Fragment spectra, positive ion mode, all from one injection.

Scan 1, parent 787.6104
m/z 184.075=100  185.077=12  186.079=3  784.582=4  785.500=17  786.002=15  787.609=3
Tentative composition C44H85NO8P+. What was isolated is the M+1 isotope of that ion. Eluted at 10.1 min.

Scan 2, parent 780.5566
m/z 86.097=6 [C5H12N+]  95.087=3  146.983=81 [C4H4O4P+]  164.994=4 [C4H6O5P+]  184.074=70 [C5H15NO4P+]  263.240=3 [C18H31O+]  389.308=6 [C25H41O3+]  465.239=3  575.508=24 [C37H67O4+]  576.512=13  577.511=4  597.488=63  598.492=24  599.497=6  644.599=3 [C42H78NO3+]  721.482=63 [C41H70O8P+]  722.484=25  723.495=7 [C41H72O8P+]  724.487=3  778.559=3  780.554=100 [C44H79NO8P+ precursor]
A weak lead: PC 36:5, C44H78NO8P, [M+H]+. Eluted at 11.9 min.

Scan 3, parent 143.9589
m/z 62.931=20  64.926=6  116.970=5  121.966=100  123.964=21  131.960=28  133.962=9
Likely inorganic or metal-containing ion. Eluted at 12.8 min.

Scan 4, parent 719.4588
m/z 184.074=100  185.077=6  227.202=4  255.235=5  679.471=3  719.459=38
Tentative formulas, best first: C39H69NaO8P+, score 0.23. Eluted at 10.1 min.

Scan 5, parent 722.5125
m/z 85.102=6 [C6H13+]  95.087=5 [C7H11+]  109.101=6 [C8H13+]  120.966=14  121.102=7 [C9H13+]  133.101=7  135.118=5 [C10H15+]  137.134=5 [C10H17+]  164.010=33  184.075=44  203.178=7  266.285=5 [C18H36N+]  269.227=5  279.270=24 [C19H35O+]  330.280=10  337.276=40 [C21H37O3+]  338.281=8  361.277=75 [C23H37O3+]  362.280=16  364.265=13  390.279=5  439.224=10 [C21H37NaO6P+]  559.513=14  560.515=5  581.493=9  582.500=5  583.510=8 [C37H68NaO3+]  585.528=100 [C37H70NaO3+]  586.532=19  679.471=45 [C37H69NaO7P+]  680.476=20  681.477=6  718.955=13  719.452=12  719.965=6  722.514=50 [C39H74NNaO7P+ precursor]
Tentative composition C39H74NNaO7P+. Likely class: Glycerophospholipids. Eluted at 9.9 min.

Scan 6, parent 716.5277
m/z 85.102=4  125.001=3  184.074=100  185.079=5  227.203=3  239.240=7  255.233=7 [C16H31O2+]  263.236=4  306.285=5  337.270=6 [C21H37O3+]  575.507=84 [C37H67O4+]  576.508=33  577.519=10 [C37H69O4+]  578.521=3  683.435=3  713.456=7  713.964=6
Tentative composition C39H75NO8P+. Likely class: Glycerophospholipids. A better scan would help confirm this. Eluted at 9.8 min.

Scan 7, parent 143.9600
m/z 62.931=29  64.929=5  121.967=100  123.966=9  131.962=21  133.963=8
Likely inorganic or metal-containing ion. Eluted at 11.6 min.

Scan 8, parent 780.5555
m/z 86.098=5 [C5H12N+]  146.983=49  184.074=100  185.077=5  575.507=17  576.511=8  597.490=36  598.493=17  599.497=3  721.482=36 [C39H71NaO8P+]  722.485=16  723.488=4  780.557=58 [C42H80NNaO8P+ precursor]
Tentative composition C42H80NNaO8P+. Likely class: Glycerophospholipids. Eluted at 10.3 min.

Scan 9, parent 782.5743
m/z 146.983=11 [C4H4O4P+]  184.075=100  185.077=6  575.508=4 [C37H67O4+]  597.490=9  598.493=4  721.483=10  722.487=5  780.557=15  782.573=10 [C44H81NO8P+ precursor]
Tentative composition C44H81NO8P+. Likely class: Glycerophospholipids. Eluted at 10.2 min.

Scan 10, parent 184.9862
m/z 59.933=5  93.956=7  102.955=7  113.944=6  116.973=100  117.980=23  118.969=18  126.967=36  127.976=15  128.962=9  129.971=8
Likely inorganic or metal-containing ion. Eluted at 11.2 min.

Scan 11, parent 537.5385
m/z 281.296=13 [C18H37N2+]  282.281=100 [C18H36NO+]  283.283=18  299.307=20 [C18H39N2O+]  300.310=4  535.328=4  537.541=5 [C34H69N2O2+ precursor]
[M+H]+ of C34H68N2O2; a weak lead is N-[2-(hexadecanoylamino)ethyl]hexadecanamide, CCCCCCCCCCCCCCCC(=O)NCCNC(=O)CCCCCCCCCCCCCCC or something close to it. Likely class: Fatty Acyls. Eluted at 12.0 min.
Chance of each structure for C34H68N2O2 [M+H]+: N-[2-(hexadecanoylamino)ethyl]hexadecanamide, CCCCCCCCCCCCCCCC(=O)NCCNC(=O)CCCCCCCCCCCCCCC, p=0.68; something else, p=0.32

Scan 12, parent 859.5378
m/z 133.087=3  199.171=3 [C12H23O2+]  227.203=58 [C14H27O2+]  228.205=9  255.235=2  857.056=2  857.556=2  859.538=100 [C43H81NaO13P+ precursor]
C43H81NaO13P+; most likely C43H81O13P as [M+Na]+. No structure assigned. A better scan would help confirm this. Eluted at 9.4 min.

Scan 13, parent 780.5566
m/z 86.097=8 [C5H12N+]  95.085=3  146.983=79 [C4H4O4P+]  184.074=83  389.307=10 [C25H41O3+]  390.308=3  465.241=5 [C25H38O6P+]  481.391=4  575.507=26 [C37H67O4+]  576.512=13  597.491=58  598.492=23  599.497=4  721.482=56 [C41H70O8P+]  722.486=28  723.497=7 [C41H72O8P+]  780.556=100 [C44H79NO8P+ precursor]
A weak lead: PC 36:5, C44H78NO8P, [M+H]+. Eluted at 11.4 min.

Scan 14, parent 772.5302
m/z 164.010=10  184.075=100  185.078=5  387.294=28  388.295=5  389.308=3  390.278=5  628.544=3  629.554=9  630.561=4  631.506=4  635.537=4  729.490=9 [C41H71NaO7P+]  730.497=5  770.608=5  772.530=10 [C43H76NNaO7P+ precursor]
Tentative composition C43H76NNaO7P+. Likely class: Glycerophospholipids. Eluted at 9.7 min.

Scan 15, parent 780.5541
m/z 86.099=6  146.982=91 [C2H5NaO4P+]  164.993=3  184.073=60  185.075=4  441.246=3  465.244=5  575.503=26  576.507=13  597.488=70  598.493=24  599.496=7  721.375=4  721.479=77 [C39H71NaO8P+]  722.485=32  723.492=10 [C39H73NaO8P+]  780.554=100 [C42H80NNaO8P+ precursor]
A weak lead: PC 34:2, C42H80NO8P, [M+Na]+. Eluted at 12.4 min.

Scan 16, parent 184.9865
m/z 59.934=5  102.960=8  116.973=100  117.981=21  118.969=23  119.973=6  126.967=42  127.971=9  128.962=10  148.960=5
Likely inorganic or metal-containing ion. Eluted at 11.7 min.

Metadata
Source given for the study: food metagenome
Mass spectrometer: maXis
Method: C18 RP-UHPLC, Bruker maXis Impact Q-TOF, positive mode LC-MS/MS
Extract: ethanol
Material: food and beverage
Title: Global Foodomics dataset 3500
Keywords: food
Repository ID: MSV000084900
